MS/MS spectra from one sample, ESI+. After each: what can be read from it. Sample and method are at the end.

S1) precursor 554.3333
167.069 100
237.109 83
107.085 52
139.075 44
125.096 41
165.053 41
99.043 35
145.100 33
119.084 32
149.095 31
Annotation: Fragment formulas: 237.109 C13H17O4+, 167.069 C9H11O3+, 107.085 C8H11+. Best ion formula, uncertain: C29H48NO9+. Estimated probability 0.56. Elutes at 2.8 min.

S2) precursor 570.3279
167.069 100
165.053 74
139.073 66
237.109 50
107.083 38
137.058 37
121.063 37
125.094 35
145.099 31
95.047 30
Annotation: Fragments: 167.069 C9H11O3+, 165.053 C9H9O3+, 139.073 C8H11O2+. Best ion formula, uncertain: C29H48NO10+. Estimated probability 0.76. Elutes at 3.2 min.

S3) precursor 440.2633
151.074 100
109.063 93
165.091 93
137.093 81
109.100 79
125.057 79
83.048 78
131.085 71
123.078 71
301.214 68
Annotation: Best ion formula, uncertain: C23H38NO7+. Estimated probability 0.85. Elutes at 2.9 min.

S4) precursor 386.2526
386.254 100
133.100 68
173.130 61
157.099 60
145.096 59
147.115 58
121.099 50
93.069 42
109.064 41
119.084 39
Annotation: Fragment formulas: 173.130 C13H17+, 157.099 C12H13+, 147.115 C11H15+. Best ion formula, uncertain: C20H36NO6+. Estimated probability 0.84. Elutes at 2.9 min.

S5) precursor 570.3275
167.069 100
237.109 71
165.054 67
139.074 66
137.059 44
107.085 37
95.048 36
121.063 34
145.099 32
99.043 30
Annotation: Best ion formula, uncertain: C29H48NO10+. Estimated probability 0.76. Elutes at 3.2 min.

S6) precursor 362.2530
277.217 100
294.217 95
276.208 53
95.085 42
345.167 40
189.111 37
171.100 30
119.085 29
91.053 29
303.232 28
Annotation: Peaks explained: 189.111 C9H17O4+, 171.100 C9H15O3+, 119.085 C9H11+, 95.085 C7H11+, 91.053 C7H7+. C18H36NO6+; most likely C18H32O6 as [M+NH4]+. No structure assigned. Estimated probability 0.88. Elutes at 3.2 min.

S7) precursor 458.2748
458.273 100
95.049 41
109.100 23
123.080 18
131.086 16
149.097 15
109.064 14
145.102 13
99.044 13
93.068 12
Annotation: Candidate ion formulas, none certain: C23H40NO8+, score 0.72. Top candidate: [M+NH4]+ of C23H36O8. Under C23H40NO8+: fragments: 131.086 C10H11+, 123.080 C8H11O+, 109.100 C8H13+, 95.049 C6H7O+. Elutes at 3.0 min.

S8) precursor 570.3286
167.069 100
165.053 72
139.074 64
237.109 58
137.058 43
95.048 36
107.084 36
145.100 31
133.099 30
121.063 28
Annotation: Assigned ions: 237.109 C13H17O4+, 167.069 C9H11O3+, 165.053 C9H9O3+, 139.074 C8H11O2+, 137.058 C8H9O2+, 95.048 C6H7O+. Best ion formula, uncertain: C29H48NO10+. Estimated probability 0.76. Elutes at 3.1 min.

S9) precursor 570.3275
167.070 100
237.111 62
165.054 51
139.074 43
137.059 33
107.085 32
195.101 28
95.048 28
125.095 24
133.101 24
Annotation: Fragments: 237.111 C13H17O4+, 167.070 C9H11O3+, 165.054 C9H9O3+, 139.074 C8H11O2+, 137.059 C8H9O2+, 107.085 C8H11+. Best ion formula, uncertain: C29H48NO10+. Estimated probability 0.76. Elutes at 3.1 min.

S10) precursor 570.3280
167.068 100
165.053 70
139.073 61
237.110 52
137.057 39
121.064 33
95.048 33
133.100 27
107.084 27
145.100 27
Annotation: Peaks explained: 237.110 C13H17O4+, 167.068 C9H11O3+, 165.053 C9H9O3+, 139.073 C8H11O2+, 121.064 C8H9O+, 95.048 C6H7O+. Best ion formula, uncertain: C29H48NO10+. Estimated probability 0.76. Elutes at 3.2 min.

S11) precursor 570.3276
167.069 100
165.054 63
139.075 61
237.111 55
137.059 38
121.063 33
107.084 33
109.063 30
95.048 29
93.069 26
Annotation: Fragment formulas: 167.069 C9H11O3+, 165.054 C9H9O3+, 139.075 C8H11O2+. Best ion formula, uncertain: C29H48NO10+. Estimated probability 0.76. Elutes at 3.1 min.

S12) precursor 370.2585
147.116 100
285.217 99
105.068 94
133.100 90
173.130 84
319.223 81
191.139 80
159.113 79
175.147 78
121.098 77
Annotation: Peaks explained: 175.147 C13H19+, 147.116 C11H15+. Best ion formula, uncertain: C20H36NO5+. Much of the strong signal is not assigned to this ion. Elutes at 3.1 min.

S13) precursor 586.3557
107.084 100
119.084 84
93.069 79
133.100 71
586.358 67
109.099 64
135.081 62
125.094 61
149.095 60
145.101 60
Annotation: Composition C30H52NO10+; not identified further. This scan alone may not settle the call. Estimated probability 0.96. Elutes at 2.6 min.

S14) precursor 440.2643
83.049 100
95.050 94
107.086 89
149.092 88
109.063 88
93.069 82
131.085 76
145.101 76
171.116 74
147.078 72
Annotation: Fragments: 131.085 C10H11+, 109.063 C7H9O+, 107.086 C8H11+, 95.050 C6H7O+, 93.069 C7H9+, 83.049 C5H7O+. Best ion formula, uncertain: C23H38NO7+. Estimated probability 0.54. Elutes at 2.7 min.

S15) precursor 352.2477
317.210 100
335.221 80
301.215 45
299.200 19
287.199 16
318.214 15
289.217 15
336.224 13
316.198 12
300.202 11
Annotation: Assigned ions: 335.221 C20H31O4+, 317.210 C20H29O3+, 299.200 C20H27O2+, 287.199 C19H27O2+. Best ion formula, uncertain: C20H34NO4+. Estimated probability 0.89. Elutes at 3.1 min.

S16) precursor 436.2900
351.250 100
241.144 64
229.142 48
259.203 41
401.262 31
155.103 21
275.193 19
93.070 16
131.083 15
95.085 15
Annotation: Unknown. Elutes at 2.7 min.

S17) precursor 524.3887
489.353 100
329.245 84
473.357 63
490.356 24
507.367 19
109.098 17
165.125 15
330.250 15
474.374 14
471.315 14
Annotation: Best ion formula, uncertain: C30H54NO6+. This scan alone may not settle the call. Much of the strong signal is not assigned to this ion. Elutes at 3.2 min.

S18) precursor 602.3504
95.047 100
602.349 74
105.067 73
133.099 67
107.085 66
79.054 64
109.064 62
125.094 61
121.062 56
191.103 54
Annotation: Unknown. Elutes at 2.8 min.

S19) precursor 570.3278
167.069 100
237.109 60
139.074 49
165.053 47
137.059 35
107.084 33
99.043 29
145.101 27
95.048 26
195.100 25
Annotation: Assigned ions: 237.109 C13H17O4+, 167.069 C9H11O3+, 165.053 C9H9O3+, 139.074 C8H11O2+, 137.059 C8H9O2+, 107.084 C8H11+. Best ion formula, uncertain: C29H48NO10+. Estimated probability 0.76. Elutes at 3.1 min.

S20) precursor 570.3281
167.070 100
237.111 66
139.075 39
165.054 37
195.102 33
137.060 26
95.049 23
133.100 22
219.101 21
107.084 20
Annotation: Fragments: 237.111 C13H17O4+, 167.070 C9H11O3+, 165.054 C9H9O3+, 139.075 C8H11O2+. Best ion formula, uncertain: C29H48NO10+. Estimated probability 0.76. Elutes at 3.0 min.

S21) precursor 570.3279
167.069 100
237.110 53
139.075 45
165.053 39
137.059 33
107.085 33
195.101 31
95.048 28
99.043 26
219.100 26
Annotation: Main product ions: 237.110 C13H17O4+, 167.069 C9H11O3+, 165.053 C9H9O3+, 139.075 C8H11O2+. Best ion formula, uncertain: C29H48NO10+. Estimated probability 0.76. Elutes at 3.0 min.

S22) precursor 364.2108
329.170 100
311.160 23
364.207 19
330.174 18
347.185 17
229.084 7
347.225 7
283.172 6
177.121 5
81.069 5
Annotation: Fragment formulas: 329.170 C20H25O4+, 311.160 C20H23O3+. Best ion formula, uncertain: C20H30NO5+. Estimated probability 0.59. Elutes at 2.8 min.

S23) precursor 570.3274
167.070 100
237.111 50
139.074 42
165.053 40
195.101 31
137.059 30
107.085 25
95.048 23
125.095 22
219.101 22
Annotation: Fragment formulas: 237.111 C13H17O4+, 195.101 C11H15O3+, 167.070 C9H11O3+, 165.053 C9H9O3+, 139.074 C8H11O2+, 137.059 C8H9O2+. Best ion formula, uncertain: C29H48NO10+. Estimated probability 0.76. Elutes at 3.0 min.

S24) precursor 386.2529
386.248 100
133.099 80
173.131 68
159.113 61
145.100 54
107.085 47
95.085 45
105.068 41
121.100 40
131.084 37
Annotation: Main product ions: 173.131 C13H17+, 145.100 C11H13+. Best ion formula, uncertain: C20H36NO6+. Estimated probability 0.84. Elutes at 2.9 min.

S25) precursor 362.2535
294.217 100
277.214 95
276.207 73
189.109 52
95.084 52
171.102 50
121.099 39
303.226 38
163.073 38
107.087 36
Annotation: Assigned ions: 171.102 C9H15O3+, 163.073 C10H11O2+, 95.084 C7H11+. C18H36NO6+; most likely C18H32O6 as [M+NH4]+. No structure assigned. Elutes at 3.2 min.

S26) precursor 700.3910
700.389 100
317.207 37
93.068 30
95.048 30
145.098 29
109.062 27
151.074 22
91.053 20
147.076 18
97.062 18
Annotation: No annotation. Elutes at 2.9 min.

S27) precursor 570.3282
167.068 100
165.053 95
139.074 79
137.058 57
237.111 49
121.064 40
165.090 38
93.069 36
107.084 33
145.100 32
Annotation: Main product ions: 237.111 C13H17O4+, 167.068 C9H11O3+, 165.053 C9H9O3+, 139.074 C8H11O2+, 137.058 C8H9O2+, 121.064 C8H9O+. Best ion formula, uncertain: C29H48NO10+. Estimated probability 0.76. Elutes at 3.3 min.

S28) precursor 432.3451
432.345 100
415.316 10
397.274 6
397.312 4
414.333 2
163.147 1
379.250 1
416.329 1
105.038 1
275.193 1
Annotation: Assigned ions: 415.316 C27H43O3+, 414.333 C27H44NO2+, 397.312 C27H41O2+, 163.147 C12H19+. Best ion formula, uncertain: C27H46NO3+. Elutes at 3.2 min.

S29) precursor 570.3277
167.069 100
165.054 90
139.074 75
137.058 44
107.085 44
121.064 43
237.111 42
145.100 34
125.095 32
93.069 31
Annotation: Main product ions: 167.069 C9H11O3+, 165.054 C9H9O3+, 139.074 C8H11O2+. Best ion formula, uncertain: C29H48NO10+. Estimated probability 0.76. Elutes at 3.2 min.

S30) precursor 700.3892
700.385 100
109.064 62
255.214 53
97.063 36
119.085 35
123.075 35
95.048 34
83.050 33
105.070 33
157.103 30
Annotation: Peaks explained: 119.085 C9H11+, 109.064 C7H9O+, 95.048 C6H7O+, 83.050 C5H7O+. Best ion formula, uncertain: C35H58NO13+. Estimated probability 0.69. Elutes at 2.6 min.

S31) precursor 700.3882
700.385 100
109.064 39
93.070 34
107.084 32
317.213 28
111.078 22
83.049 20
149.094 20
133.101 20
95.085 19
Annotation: No confident match or formula. Elutes at 2.8 min.

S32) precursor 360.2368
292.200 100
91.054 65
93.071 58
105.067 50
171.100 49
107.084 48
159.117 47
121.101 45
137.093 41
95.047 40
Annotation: C18H34NO6+; most likely C18H30O6 as [M+NH4]+. No structure assigned. This scan alone may not settle the call. Estimated probability 0.82. Elutes at 2.7 min.

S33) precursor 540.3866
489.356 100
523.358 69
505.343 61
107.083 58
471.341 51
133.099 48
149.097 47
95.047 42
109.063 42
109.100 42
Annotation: Composition C30H54NO7+; not identified further. This scan alone may not settle the call. Estimated probability 0.95. Elutes at 3.1 min.

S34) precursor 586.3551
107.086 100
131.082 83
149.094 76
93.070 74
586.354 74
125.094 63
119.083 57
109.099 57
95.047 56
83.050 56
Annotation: Composition C30H52NO10+; not identified further. This scan alone may not settle the call. Elutes at 2.9 min.

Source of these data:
Organism or sample type: Euphorbia milii
MS platform: Maxis II q-TOF
Study design: Untargeted LC-MS/MS profiling of various Euphorbia species and plant parts (stems, trunks, pools) with QC and solvent blank runs. The design compares species, with no intervention.
Preparation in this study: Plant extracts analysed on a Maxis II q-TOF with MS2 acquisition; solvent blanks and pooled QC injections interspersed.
Data set: Various plant parts
Keywords: Euphorbia, LC-MS
MassIVE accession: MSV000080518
